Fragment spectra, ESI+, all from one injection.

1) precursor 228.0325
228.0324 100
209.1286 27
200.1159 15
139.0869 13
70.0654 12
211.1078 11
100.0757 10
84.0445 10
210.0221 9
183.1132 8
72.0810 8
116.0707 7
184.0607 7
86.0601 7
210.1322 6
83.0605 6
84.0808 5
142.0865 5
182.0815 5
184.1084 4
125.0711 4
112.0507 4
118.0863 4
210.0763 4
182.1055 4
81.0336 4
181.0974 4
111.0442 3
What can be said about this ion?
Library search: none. No formula scored well. Neutral losses: H2O to 210.0221. Small ions: 111.0442 C6H7O2+, 86.0601 C4H8NO+, 84.0445 C4H6NO+, 81.0336 C5H5O+, 70.0654 C4H8N+. Commonly read as 84.0445 (glutamate or glutamine fragment), 70.0654 (proline immonium), though other structures fit. It comes off at 20 s.

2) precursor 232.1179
86.0965 100 C5H12N+
152.0707 23 C8H10NO2+ loss of C2H8O3
198.0765 16 C9H12NO4+ loss of CH6O
72.0810 11 C4H10N+
127.0868 10
173.0923 9
87.0553 9
232.1180 8 precursor
186.1128 7 C9H16NO3+ loss of CH2O2
215.1026 7
118.0864 5 C5H12NO2+
120.0657 5 C4H10NO3+
70.0654 5 C4H8N+
214.1076 3
168.1020 3
101.0598 3
186.1239 3
84.0809 3
Which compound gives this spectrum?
Likely formula C10H17NO5 ([M+H]+, ion C10H18NO5+). It comes off at 20 s.

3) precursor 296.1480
296.1487 100 precursor
152.0568 24
206.1178 22 C12H16NO2+ loss of C3H6O3
136.0761 18 C8H10NO+
70.0654 15 C4H8N+
84.0808 14 C5H10N+
165.0547 14 C9H9O3+
182.0814 13 C9H12NO3+
86.0965 8 C5H12N+
166.0723 8
279.1325 8
101.0598 8 C5H9O2+
87.0441 7 C4H7O2+
152.0706 7 C8H10NO2+
280.1178 7 C14H18NO5+ loss of CH4
85.0285 7 C4H5O2+
72.0810 6 C4H10N+
97.0285 6 C5H5O2+
86.0601 6 C4H8NO+
278.1381 6 C15H20NO4+ loss of H2O
143.0705 6 C7H11O3+
221.0919 6
88.0394 6 C3H6NO2+
251.1028 6
116.0708 5 C5H10NO2+
81.0337 5 C5H5O+
130.0865 5 C6H12NO2+
99.0440 5 C5H7O2+
Which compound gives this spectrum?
Best ion formula, uncertain: C15H22NO5+. Another ion of the same compound would help confirm this. It comes off at 29 s.

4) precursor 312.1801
312.1802 100 precursor
143.0705 53 C7H11O3+
101.0598 31 C5H9O2+
85.0285 16 C4H5O2+
161.0808 14 C7H13O4+
251.1515 14 C14H21NO3+•
111.0442 14 C6H7O2+
70.0654 12 C4H8N+
136.0760 12 C8H10NO+
212.1282 12 C11H18NO3+
294.1328 11
185.0813 10 C9H13O4+
182.0815 10 C9H12NO3+
84.0809 10 C5H10N+
269.1132 10
296.1490 9 C15H22NO5+ loss of CH4
81.0337 7 C5H5O+
87.0441 7 C4H7O2+
113.0599 7 C6H9O2+
83.0493 6 C5H7O+
84.0446 6 C4H6NO+
97.0285 6 C5H5O2+
167.0704 5 C9H11O3+
55.0548 5 C4H7+
59.0496 5 C3H7O+
165.0549 5 C9H9O3+
247.1074 5
120.0810 5 C8H10N+
What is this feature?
Best ion formula, uncertain: C16H26NO5+. It comes off at 29 s.

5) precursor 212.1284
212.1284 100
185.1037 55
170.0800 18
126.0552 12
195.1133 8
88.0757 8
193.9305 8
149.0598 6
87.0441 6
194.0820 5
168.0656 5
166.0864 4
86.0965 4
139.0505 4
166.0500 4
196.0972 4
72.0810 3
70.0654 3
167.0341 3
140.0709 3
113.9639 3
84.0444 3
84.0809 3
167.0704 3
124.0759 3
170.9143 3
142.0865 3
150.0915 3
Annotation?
Best ion formula, uncertain: C11H18NO3+. Another ion of the same compound would help confirm this. It comes off at 42 s.

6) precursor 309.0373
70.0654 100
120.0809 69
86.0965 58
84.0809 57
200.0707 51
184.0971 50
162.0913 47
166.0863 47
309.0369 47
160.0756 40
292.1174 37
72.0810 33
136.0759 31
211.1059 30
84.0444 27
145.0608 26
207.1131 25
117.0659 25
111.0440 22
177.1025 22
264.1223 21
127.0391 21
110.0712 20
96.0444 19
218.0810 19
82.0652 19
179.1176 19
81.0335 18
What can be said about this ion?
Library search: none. No formula scored well. Small ions: 145.0608 C5H9N2O3+, 127.0391 C6H7O3+, 117.0659 C4H9N2O2+, 111.0440 C6H7O2+, 96.0444 C5H6NO+, 86.0965 C5H12N+, 84.0809 C5H10N+, 84.0444 C4H6NO+, 82.0652 C5H8N+, 81.0335 C5H5O+, 72.0810 C4H10N+, 70.0654 C4H8N+. Commonly read as 86.0965 (leucine or isoleucine immonium), 84.0809 (lysine or pipecolate immonium), 84.0444 (glutamate or glutamine fragment), though other structures fit. It comes off at 53 s.

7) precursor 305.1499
305.1490 100 precursor
70.0654 14 C4H8N+
84.0809 11 C5H10N+
86.0965 10 C5H12N+
90.9767 10
277.0269 9
72.0810 9 C4H10N+
127.0393 8 C6H7O3+
81.0337 8 C5H5O+
100.0757 7 C5H10NO+
173.0925 7 C7H13N2O3+
74.0604 6 C3H8NO+
145.0973 6 C6H13N2O2+
116.0708 6 C5H10NO2+
146.0811 6 C6H12NO3+
111.0442 6 C6H7O2+
84.0444 5 C4H6NO+
58.0656 5 C3H8N+
120.0810 5 C8H10N+
99.0443 5 C5H7O2+
118.0862 4 C5H12NO2+
86.0601 4 C4H8NO+
71.0688 4
160.0758 4 C10H10NO+
247.8915 4
143.1185 4 C7H15N2O+
287.1392 4 C16H19N2O3+ loss of H2O
186.0402 4
Which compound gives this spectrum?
Best ion formula, uncertain: C16H21N2O4+. It comes off at 64 s.

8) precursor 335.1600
317.1495 100 C17H21N2O4+ loss of H2O
276.1343 97
258.1237 33
335.1589 30 precursor
70.0654 28 C4H8N+
188.0710 23 C11H10NO2+
148.0759 21 C9H10NO+
318.1505 16
300.1337 15
136.0759 14 C8H10NO+
229.0970 13 C13H13N2O2+
246.1238 13
86.0965 12 C5H12N+
84.0808 12 C5H10N+
147.0442 11 C9H7O2+
272.1390 11
246.1124 10 C14H16NO3+ loss of C3H7NO2
273.1233 9 C15H17N2O3+ loss of C2H6O2
91.8880 9
193.0977 8 C10H13N2O2+
111.0442 8 C6H7O2+
116.0706 8 C5H10NO2+
290.1500 8
146.0604 7 C9H8NO+
101.0598 7 C5H9O2+
252.0592 7
127.0394 7 C6H7O3+
201.1860 6
Identity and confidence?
Best ion formula, uncertain: C17H23N2O5+. Another ion of the same compound would help confirm this. It comes off at 70 s.

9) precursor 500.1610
127.0392 100 C6H7O3+
187.0603 58 C8H11O5+
109.0287 34 C6H5O2+
205.0711 34 C8H13O6+
81.0336 24 C5H5O+
85.0285 20 C4H5O2+
169.0496 19 C8H9O4+
145.0497 15 C6H9O4+
69.0338 15 C4H5O+
97.0285 14 C5H5O2+
99.0441 11 C5H7O2+
128.0427 7
88.0394 7
134.9039 5
380.0426 5
151.0389 5 C8H7O3+
392.0905 5
461.7487 5
188.0645 5
84.0811 4
72.0530 4
53.0391 4
What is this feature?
Best ion formula, uncertain: C18H30NO15+. It comes off at 78 s.

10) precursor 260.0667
260.0666 100 precursor
232.0716 77 C11H10N3O3+ loss of CO
214.0619 21 C11H8N3O2+ loss of CH2O2
95.0492 17 C6H7O+
188.0708 15 C11H10NO2+ loss of CN2O2
233.0748 11
146.0602 9 C9H8NO+
86.0965 7
114.0914 6
153.0911 5
136.0762 5
120.0810 4
143.1070 4
166.0866 4
123.0806 4
215.0650 4
242.1749 4
111.0442 4 C6H7O2+
90.9812 3
127.0754 3
197.1283 3
72.0810 3
121.0652 3
125.0967 3
111.0805 3
207.1383 3
95.0854 3
122.1482 2
What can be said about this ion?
Likely formula C12H9N3O4 ([M+H]+, ion C12H10N3O4+). It comes off at 84 s.

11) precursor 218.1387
144.0810 100
183.1019 89 C10H15O3+ loss of H2O + NH3
145.0843 42
99.0441 31 C5H7O2+
165.0911 23 C10H13O2+ loss of 2 H2O + NH3
155.1067 12 C9H15O2+ loss of CH5NO2
184.1052 10
123.0806 8 C8H11O+ loss of C2H9NO3
137.0963 6 C9H13O+ loss of CH7NO3
141.0913 6 C8H13O2+ loss of C2H7NO2
127.0757 6 C7H11O2+ loss of C3H9NO2
202.0979 5
74.0239 4
166.0944 4
95.0856 4
119.0857 4
93.0699 3
147.0806 3
Which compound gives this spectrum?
Likely formula C10H16O4 ([M+NH4]+, ion C10H20NO4+). It comes off at 114 s.
Ranked candidates for C10H16O4 [M+NH4]+: 44% 6,9-dioxo-decanoic acid, CC(=O)CCC(=O)CCCCC(=O)O; 56% none of these

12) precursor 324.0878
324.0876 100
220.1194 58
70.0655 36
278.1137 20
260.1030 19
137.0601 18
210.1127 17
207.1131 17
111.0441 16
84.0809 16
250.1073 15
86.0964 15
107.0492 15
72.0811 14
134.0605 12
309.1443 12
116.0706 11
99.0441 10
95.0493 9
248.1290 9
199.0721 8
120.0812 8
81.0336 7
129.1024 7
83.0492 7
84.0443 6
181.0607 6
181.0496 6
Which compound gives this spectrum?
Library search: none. No formula scored well. Small ions: 129.1024 C6H13N2O+, 120.0812 C8H10N+, 116.0706 C5H10NO2+, 111.0441 C6H7O2+, 107.0492 C7H7O+, 99.0441 C5H7O2+, 95.0493 C6H7O+, 86.0964 C5H12N+, 84.0809 C5H10N+, 84.0443 C4H6NO+, 83.0492 C5H7O+, 81.0336 C5H5O+, 72.0811 C4H10N+, 70.0655 C4H8N+. Commonly read as 86.0964 (leucine or isoleucine immonium), 84.0809 (lysine or pipecolate immonium), 70.0655 (proline immonium), though other structures fit. It comes off at 114 s.

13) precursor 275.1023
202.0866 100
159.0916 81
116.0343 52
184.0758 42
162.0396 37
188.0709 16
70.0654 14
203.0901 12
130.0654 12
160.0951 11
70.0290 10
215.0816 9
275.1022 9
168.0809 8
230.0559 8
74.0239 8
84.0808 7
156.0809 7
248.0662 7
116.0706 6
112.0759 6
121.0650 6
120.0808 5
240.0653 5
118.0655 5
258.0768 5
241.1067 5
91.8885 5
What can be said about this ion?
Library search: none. Ranked ion formulas (unconfirmed): C14H15N2O4+ (78% of fragment height). Top candidate: [M+H]+ of C14H14N2O4. Under C14H15N2O4+: main product ions: 258.0768 C14H12NO4+, 240.0653 C14H10NO3+, 215.0816 C12H11N2O2+, 202.0866 C12H12NO2+, 188.0709 C11H10NO2+, 184.0758 C12H10NO+, 168.0809 C12H10N+, 159.0916 C10H11N2+, 156.0809 C11H10N+, 130.0654 C9H8N+, 121.0650 C8H9O+, 120.0808 C8H10N+, 118.0655 C8H8N+, 116.0706 C5H10NO2+, 116.0343 C4H6NO3+, 112.0759 C6H10NO+, 84.0808 C5H10N+, 74.0239 C2H4NO2+, 70.0654 C4H8N+, 70.0290 C3H4NO+. It comes off at 120 s.

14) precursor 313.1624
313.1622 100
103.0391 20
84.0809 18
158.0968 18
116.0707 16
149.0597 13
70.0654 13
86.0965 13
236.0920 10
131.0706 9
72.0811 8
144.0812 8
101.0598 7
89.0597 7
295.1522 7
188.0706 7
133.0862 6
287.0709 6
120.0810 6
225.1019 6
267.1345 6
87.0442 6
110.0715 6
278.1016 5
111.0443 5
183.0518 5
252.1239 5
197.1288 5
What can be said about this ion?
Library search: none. Ranked ion formulas (unconfirmed): C12H21N6O4+ (92% of fragment height). Top candidate: [M+H]+ of C12H20N6O4. Under C12H21N6O4+: fragments: 295.1522 C12H19N6O3+, 197.1288 C10H17N2O2+, 183.0518 C6H7N4O3+, 133.0862 C6H13O3+, 131.0706 C6H11O3+, 120.0810 C8H10N+, 116.0707 C5H10NO2+, 111.0443 C6H7O2+, 110.0715 C5H8N3+, 103.0391 C4H7O3+, 101.0598 C5H9O2+, 89.0597 C4H9O2+, 87.0442 C4H7O2+, 86.0965 C5H12N+, 84.0809 C5H10N+, 72.0811 C4H10N+, 70.0654 C4H8N+. Neutral losses: H2O to 295.1522. It comes off at 124 s.

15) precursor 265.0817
247.0713 100 C12H11N2O4+ loss of H2O
265.0818 82 precursor
221.0556 43 C10H9N2O4+ loss of C2H4O
122.0715 40
72.0810 35
116.0708 29
120.0811 29 C8H10N+
177.0663 20 C9H9N2O2+ loss of C3H4O3
70.0655 17 C4H8N+
248.0745 15
86.0964 14
135.0919 13 C8H11N2+
160.0757 13 C10H10NO+
121.0843 13
219.0761 13 C11H11N2O3+ loss of CH2O2
220.0967 12
117.0740 11
166.0866 11 C9H12NO2+ loss of C3HNO3
101.0598 10 C5H9O2+
180.0659 10 C9H10NO3+ loss of C3H3NO2
144.0479 8
84.0809 8
107.0492 8 C7H7O+
183.1384 7
55.0547 7 C4H7+
246.1128 6
164.0709 6 C9H10NO2+
248.1275 5
Which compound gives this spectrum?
Likely formula C12H12N2O5 ([M+H]+, ion C12H13N2O5+). It comes off at 126 s.
Ranked candidates for C12H12N2O5 [M+H]+: 34% temodox, Cc1c(C(=O)OCCO)[n+]([O-])c2ccccc2[n+]1[O-]; 3% CC(O)n1cc(C(=O)O)c(=O)c2ccc(CO)nc21 (in silico); 63% none of these

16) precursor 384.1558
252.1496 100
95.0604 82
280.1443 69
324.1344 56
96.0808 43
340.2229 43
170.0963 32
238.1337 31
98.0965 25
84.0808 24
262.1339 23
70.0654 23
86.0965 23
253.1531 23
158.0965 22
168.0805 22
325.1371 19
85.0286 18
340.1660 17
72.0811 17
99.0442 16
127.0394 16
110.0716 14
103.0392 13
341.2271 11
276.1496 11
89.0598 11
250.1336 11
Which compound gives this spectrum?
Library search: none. Ranked ion formulas (unconfirmed): C20H22N3O5+ (86% of fragment height). Top candidate: [M+H]+ of C20H21N3O5. Under C20H22N3O5+: assigned ions: 340.1660 C19H22N3O3+, 324.1344 C18H18N3O3+, 280.1443 C17H18N3O+, 276.1496 C18H18N3+, 262.1339 C17H16N3+, 252.1496 C16H18N3+, 250.1336 C16H16N3+, 238.1337 C15H16N3+, 170.0963 C12H12N+, 168.0805 C12H10N+, 158.0965 C11H12N+, 127.0394 C6H7O3+, 110.0716 C5H8N3+, 103.0392 C4H7O3+, 99.0442 C5H7O2+, 98.0965 C6H12N+, 96.0808 C6H10N+, 95.0604 C5H7N2+, 86.0965 C5H12N+, 85.0286 C4H5O2+, 84.0808 C5H10N+, 72.0811 C4H10N+, 70.0654 C4H8N+. Neutral losses: CO2 to 340.1660, C2H4O2 to 324.1344. It comes off at 130 s.

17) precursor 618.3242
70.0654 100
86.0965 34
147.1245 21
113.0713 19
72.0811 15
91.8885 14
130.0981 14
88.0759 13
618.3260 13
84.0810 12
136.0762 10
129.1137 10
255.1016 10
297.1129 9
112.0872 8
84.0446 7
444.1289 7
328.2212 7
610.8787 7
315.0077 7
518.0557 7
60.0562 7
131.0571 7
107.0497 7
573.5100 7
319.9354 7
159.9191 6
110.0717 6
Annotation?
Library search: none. No formula scored well. Small ions: 147.1245 C5H15N4O+, 136.0762 C8H10NO+, 129.1137 C5H13N4+, 113.0713 C5H9N2O+, 112.0872 C5H10N3+, 107.0497 C7H7O+, 88.0759 C4H10NO+, 86.0965 C5H12N+, 84.0810 C5H10N+, 84.0446 C4H6NO+, 72.0811 C4H10N+, 70.0654 C4H8N+. Commonly read as 86.0965 (leucine or isoleucine immonium), 70.0654 (proline immonium), though other structures fit. It comes off at 151 s.

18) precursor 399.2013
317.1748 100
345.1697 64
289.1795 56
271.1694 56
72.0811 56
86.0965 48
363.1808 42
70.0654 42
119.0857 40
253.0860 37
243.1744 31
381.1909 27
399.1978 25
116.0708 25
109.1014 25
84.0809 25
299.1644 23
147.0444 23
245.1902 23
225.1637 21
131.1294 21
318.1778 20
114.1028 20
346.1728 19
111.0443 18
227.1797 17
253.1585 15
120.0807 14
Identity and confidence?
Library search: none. Ranked ion formulas (unconfirmed): C21H27N4O4+ (100% of fragment height). Neutral losses: H2O to 381.1909, 2 H2O to 363.1808, 3 H2O to 345.1697. Small ions: 131.1294 C5H15N4+, 120.0807 C8H10N+, 119.0857 C9H11+, 116.0708 C5H10NO2+, 114.1028 C5H12N3+, 111.0443 C6H7O2+, 109.1014 C8H13+, 86.0965 C5H12N+, 84.0809 C5H10N+, 72.0811 C4H10N+, 70.0654 C4H8N+. Commonly read as 86.0965 (leucine or isoleucine immonium), 84.0809 (lysine or pipecolate immonium), 70.0654 (proline immonium), though other structures fit. It comes off at 153 s.

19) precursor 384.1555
324.1342 100 C18H18N3O3+ loss of C2H4O2
278.1286 28 C17H16N3O+
325.1379 25
366.1451 25 C20H20N3O4+ loss of H2O
294.1236 24 C17H16N3O2+ loss of C3H6O3
136.0761 19 C8H10NO+
70.0654 16 C4H8N+
250.1340 16 C16H16N3+
86.0965 16 C5H12N+
72.0811 14 C4H10N+
348.1339 14 C20H18N3O3+ loss of 2 H2O
84.0809 13 C5H10N+
116.0707 13 C5H10NO2+
193.0977 9 C10H13N2O2+
120.0809 8 C8H10N+
367.1481 8
141.0660 7 C6H9N2O2+
384.1557 7 precursor
365.1715 6
140.0687 6
83.0493 6 C5H7O+
55.0547 5 C4H7+
320.1397 5 C19H18N3O2+ loss of CH2O2 + H2O
126.0913 5 C7H12NO+
105.0701 4 C8H9+
279.1323 4
110.0715 4 C5H8N3+
107.0491 4 C7H7O+
Identity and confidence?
Best ion formula, uncertain: C20H22N3O5+. It comes off at 155 s.
